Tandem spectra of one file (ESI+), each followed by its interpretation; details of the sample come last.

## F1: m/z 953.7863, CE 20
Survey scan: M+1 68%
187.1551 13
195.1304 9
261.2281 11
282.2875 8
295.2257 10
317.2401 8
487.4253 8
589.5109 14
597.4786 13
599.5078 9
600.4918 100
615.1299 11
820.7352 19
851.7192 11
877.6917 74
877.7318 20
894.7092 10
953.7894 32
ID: Tentative composition C59H105N2O7+. This ion alone may not settle the call. Retention time: 6.7 min.

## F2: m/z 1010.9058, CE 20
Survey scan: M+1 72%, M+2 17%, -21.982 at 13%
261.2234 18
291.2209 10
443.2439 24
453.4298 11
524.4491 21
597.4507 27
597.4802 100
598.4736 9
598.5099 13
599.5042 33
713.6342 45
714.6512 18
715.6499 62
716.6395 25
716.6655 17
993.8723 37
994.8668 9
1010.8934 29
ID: Ion formula C65H120NO6+; adduct and structure open. Retention time: 10.7 min.

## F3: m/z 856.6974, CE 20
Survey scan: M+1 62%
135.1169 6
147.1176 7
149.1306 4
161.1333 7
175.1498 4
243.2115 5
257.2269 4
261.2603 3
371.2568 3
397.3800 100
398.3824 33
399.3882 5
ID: [M+NH4]+ of C53H90O7; a weak lead is CCCCCC=CCC=CCCCCCCCC(=O)OCC1OC(OC2CCC3(C)C(=CCC4C3CCC3(C)C(C(C)CCC(CC)C(C)C)CCC43)C2)C(O)C(O)C1O or something close to it. Retention time: 6.2 min.
Candidates for C53H90O7 [M+NH4]+, with the chance of each: 63% CCCCCC=CCC=CCCCCCCCC(=O)OCC1OC(OC2CCC3(C)C(=CCC4C3CCC3(C)C(C(C)CCC(CC)C(C)C)CCC43)C2)C(O)C(O)C1O; 9% CCCCCC=CCC=CCCCCCCCC(=O)OC1C(O)C(CO)OC(OC2CCC3(C)C(=CCC4C3CCC3(C)C(C(C)CCC(CC)C(C)C)CCC43)C2)C1O; 28% none of these

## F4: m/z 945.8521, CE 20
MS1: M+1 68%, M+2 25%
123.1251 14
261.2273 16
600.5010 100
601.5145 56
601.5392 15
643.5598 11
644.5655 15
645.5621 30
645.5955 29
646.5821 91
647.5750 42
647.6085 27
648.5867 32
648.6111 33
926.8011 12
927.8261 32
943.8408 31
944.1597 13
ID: Ion formula C59H113N2O6+; adduct and structure open. This ion alone may not settle the call. Retention time: 9.8 min.

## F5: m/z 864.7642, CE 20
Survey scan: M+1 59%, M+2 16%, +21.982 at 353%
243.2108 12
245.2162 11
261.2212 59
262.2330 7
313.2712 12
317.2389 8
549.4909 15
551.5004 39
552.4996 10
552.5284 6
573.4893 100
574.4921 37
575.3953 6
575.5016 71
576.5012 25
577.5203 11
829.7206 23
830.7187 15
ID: Ion formula C53H102NO7+; adduct and structure open. Likely class: Glycerolipids. Retention time: 7.1 min.

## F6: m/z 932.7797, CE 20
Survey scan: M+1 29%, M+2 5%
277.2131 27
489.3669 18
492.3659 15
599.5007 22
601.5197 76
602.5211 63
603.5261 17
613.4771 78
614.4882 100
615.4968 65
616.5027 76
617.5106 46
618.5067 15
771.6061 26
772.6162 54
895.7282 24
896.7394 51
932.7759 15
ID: Ion formula C57H104NO8+; adduct and structure open. Likely class: Glycerolipids. What was isolated is the M+2 isotope of that ion. Retention time: 6.3 min.

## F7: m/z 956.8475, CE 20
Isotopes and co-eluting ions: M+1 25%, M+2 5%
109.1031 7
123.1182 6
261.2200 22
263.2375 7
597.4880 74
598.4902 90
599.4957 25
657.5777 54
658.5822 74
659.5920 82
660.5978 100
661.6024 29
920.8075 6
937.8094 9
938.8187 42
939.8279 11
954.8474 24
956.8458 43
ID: Ion formula C61H112NO6+; adduct and structure open. What was isolated is the M+2 isotope of that ion. Retention time: 9.6 min.

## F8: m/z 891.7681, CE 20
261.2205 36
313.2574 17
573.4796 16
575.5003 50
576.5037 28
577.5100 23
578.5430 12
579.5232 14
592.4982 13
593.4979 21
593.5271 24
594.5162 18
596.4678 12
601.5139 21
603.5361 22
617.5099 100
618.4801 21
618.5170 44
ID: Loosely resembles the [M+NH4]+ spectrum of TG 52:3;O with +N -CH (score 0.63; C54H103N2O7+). Retention time: 7.5 min.

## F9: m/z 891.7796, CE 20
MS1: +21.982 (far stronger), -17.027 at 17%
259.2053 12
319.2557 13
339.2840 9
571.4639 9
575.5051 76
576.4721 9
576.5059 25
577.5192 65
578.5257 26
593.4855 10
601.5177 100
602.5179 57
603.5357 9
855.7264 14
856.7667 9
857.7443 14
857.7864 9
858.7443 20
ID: Ion formula C55H104NO7+; adduct and structure open. Likely class: Glycerolipids. What was isolated is the M+1 isotope of that ion. Retention time: 7.3 min.

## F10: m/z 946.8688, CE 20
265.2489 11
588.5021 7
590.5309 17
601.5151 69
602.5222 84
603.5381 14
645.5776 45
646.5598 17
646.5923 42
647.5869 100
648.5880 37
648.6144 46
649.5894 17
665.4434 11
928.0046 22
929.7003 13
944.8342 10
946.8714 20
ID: Tentative composition C60H114NO6+. Likely class: Glycerolipids. What was isolated is the M+2 isotope of that ion. Retention time: 10.1 min.

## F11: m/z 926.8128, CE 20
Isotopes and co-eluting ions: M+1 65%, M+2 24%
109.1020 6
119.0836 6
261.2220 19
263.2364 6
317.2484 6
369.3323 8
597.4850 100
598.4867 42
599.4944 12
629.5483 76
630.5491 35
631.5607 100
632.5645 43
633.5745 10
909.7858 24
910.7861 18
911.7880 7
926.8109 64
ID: Ion formula C59H108NO6+; adduct and structure open. Retention time: 9.1 min.

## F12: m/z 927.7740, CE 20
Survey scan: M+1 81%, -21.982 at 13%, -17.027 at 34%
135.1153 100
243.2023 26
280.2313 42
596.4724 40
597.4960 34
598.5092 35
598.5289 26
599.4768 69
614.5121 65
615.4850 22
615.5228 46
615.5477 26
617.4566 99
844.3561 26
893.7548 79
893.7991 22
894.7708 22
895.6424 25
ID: Ion formula C57H103N2O7+; adduct and structure open. This ion alone may not settle the call. Retention time: 7.1 min.

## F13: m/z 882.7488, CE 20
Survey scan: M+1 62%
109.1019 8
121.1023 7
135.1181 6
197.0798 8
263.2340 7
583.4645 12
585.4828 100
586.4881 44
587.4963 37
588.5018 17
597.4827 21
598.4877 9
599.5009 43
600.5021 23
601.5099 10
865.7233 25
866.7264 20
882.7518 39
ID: Ion formula C56H100NO6+; adduct and structure open. A better scan would help confirm this. Retention time: 8.0 min.

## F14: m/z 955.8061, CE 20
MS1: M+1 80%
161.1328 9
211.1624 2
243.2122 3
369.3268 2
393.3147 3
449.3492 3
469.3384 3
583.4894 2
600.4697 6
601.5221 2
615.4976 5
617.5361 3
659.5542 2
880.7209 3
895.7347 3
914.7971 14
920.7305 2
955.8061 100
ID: Tentative composition C59H107N2O7+. This ion alone may not settle the call. Retention time: 7.5 min.

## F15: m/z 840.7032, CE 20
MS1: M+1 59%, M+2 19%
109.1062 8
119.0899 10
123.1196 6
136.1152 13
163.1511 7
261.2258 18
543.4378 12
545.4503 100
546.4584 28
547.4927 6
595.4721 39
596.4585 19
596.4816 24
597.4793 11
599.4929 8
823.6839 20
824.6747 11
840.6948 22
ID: Ion formula C53H94NO6+; adduct and structure open. A better scan would help confirm this. Some main peaks are unassigned, so the spectrum may be mixed. Retention time: 7.5 min.

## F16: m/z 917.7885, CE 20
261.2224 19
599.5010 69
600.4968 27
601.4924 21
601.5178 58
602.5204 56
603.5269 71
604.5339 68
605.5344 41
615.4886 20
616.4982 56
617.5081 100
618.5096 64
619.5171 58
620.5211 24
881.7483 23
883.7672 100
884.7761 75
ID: Tentative composition C57H106NO7+. What was isolated is the M+1 isotope of that ion. Retention time: 7.6 min.

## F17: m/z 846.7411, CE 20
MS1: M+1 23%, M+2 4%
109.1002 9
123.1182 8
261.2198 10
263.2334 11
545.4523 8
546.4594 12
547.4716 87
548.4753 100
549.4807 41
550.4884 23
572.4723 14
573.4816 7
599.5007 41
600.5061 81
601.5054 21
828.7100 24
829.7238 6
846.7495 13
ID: Tentative composition C53H98NO6+. What was isolated is the M+2 isotope of that ion. Retention time: 8.1 min.

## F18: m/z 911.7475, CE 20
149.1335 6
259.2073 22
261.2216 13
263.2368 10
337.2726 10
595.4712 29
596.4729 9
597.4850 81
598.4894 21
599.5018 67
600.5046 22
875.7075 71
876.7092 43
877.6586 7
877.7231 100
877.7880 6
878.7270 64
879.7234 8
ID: Ion formula C57H100NO7+; adduct and structure open. Likely class: Glycerolipids. What was isolated is the M+1 isotope of that ion. Retention time: 6.5 min.

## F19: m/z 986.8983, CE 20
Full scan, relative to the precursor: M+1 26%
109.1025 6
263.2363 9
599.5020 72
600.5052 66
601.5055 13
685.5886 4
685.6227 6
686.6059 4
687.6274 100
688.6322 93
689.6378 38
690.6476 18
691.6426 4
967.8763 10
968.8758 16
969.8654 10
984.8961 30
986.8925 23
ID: Tentative composition C63H118NO6+. Retention time: 10.5 min.

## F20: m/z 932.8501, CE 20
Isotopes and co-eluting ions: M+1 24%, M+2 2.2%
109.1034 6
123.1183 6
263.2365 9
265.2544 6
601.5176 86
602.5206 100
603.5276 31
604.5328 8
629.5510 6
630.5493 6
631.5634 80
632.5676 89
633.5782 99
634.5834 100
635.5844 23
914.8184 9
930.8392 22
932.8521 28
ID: Ion formula C59H112NO6+; adduct and structure open. What was isolated is the M+2 isotope of that ion. Retention time: 9.9 min.

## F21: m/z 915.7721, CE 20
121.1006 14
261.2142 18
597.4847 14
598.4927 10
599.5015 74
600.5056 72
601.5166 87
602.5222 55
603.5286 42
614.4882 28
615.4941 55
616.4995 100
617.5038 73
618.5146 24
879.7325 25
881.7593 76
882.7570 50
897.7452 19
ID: No annotation. Retention time: 7.2 min.

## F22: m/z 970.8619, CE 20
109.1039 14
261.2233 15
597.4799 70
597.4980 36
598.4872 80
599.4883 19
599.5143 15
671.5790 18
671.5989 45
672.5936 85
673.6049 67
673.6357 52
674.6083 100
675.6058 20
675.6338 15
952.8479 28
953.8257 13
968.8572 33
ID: Tentative composition C62H114NO6+. Likely class: Glycerolipids. What was isolated is the M+2 isotope of that ion. Retention time: 9.9 min.

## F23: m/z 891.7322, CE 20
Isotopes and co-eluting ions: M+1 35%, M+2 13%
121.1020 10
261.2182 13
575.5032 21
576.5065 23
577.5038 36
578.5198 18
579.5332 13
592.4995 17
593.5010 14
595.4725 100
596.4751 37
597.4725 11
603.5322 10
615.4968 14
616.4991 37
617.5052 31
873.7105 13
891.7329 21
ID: Low-mass fragments fit 121.1020 C9H13+. Retention time: 7.5 min.

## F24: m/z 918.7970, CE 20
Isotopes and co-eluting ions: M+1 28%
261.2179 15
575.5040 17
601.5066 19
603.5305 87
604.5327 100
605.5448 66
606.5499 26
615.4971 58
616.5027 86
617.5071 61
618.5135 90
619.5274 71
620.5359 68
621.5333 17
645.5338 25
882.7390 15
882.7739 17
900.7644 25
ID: Ion formula C57H106NO7+; adduct and structure open. Likely class: Glycerolipids. What was isolated is the M+2 isotope of that ion. Retention time: 7.8 min.

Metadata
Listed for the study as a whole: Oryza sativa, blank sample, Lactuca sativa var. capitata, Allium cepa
MS platform: Waters Xevo G2 Q-Tof
This injection: tissue: seed; cultivar: Tsurunoko; organism: Glycine max
Dataset: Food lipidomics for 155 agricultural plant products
